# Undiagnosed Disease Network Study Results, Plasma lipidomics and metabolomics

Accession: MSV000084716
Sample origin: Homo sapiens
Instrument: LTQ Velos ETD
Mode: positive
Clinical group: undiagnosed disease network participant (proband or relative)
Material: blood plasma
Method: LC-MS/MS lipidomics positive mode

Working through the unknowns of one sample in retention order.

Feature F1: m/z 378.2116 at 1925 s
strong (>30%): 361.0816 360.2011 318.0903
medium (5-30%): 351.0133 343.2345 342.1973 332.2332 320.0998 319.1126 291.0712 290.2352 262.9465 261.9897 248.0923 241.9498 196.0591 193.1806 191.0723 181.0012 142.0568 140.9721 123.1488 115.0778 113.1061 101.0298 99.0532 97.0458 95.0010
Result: Ion formula probably C17H32NO8+.

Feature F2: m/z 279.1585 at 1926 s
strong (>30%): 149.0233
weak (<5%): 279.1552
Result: Likely formula C16H22O4 ([M+H]+, ion C16H23O4+). Likely class: Benzene and substituted derivatives. Confidence 0.83.
Peaks:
149.0233 C8H5O3+
Candidates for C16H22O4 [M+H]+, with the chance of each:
Dibutyl phthalate, CCCCOC(=O)c1ccccc1C(=O)OCCCC 0.27
Octyl hydrogen phthalate, CCCCCCCCOC(=O)c1ccccc1C(=O)O 0.07
Diisobutyl phthalate, CC(C)COC(=O)c1ccccc1C(=O)OCC(C)C 0.07
none of these 0.59

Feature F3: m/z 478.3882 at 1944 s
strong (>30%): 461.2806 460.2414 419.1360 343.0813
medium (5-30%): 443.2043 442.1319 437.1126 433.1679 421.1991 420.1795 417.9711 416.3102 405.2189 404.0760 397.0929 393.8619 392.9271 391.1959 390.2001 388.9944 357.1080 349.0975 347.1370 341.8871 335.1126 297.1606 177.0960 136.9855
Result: Ion formula probably C29H52NO4+. Some main peaks are unassigned, so the spectrum may be mixed.

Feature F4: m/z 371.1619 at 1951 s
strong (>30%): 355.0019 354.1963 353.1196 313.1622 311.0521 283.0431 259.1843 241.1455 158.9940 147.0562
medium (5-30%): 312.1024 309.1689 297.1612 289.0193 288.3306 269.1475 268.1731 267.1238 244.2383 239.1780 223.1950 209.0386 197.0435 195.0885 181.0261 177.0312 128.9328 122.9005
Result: Losses from the precursor: C2H2O3 to 297.1612.

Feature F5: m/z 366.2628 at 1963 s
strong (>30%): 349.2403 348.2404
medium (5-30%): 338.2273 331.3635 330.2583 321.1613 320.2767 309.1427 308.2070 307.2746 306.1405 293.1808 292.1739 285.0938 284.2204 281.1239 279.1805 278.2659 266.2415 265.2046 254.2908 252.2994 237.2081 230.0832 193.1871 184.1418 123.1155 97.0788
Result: Ion formula probably C21H36NO4+. Some main peaks are unassigned, so the spectrum may be mixed.

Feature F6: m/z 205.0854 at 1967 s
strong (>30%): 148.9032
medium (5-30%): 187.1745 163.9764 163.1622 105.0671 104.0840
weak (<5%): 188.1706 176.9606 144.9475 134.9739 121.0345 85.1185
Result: Ion formula probably C12H13O3+. A better scan would help confirm this. Some main peaks are unassigned, so the spectrum may be mixed.

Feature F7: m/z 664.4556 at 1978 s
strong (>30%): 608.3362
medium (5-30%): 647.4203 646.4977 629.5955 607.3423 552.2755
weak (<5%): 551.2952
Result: Ion formula probably C42H64O4P+. The selected precursor is its M+1 isotope peak.

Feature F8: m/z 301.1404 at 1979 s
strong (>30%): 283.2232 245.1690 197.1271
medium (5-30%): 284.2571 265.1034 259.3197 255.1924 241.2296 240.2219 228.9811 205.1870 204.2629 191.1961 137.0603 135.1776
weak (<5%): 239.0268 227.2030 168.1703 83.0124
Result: Ion formula probably C16H22NaO4+. A better scan would help confirm this.
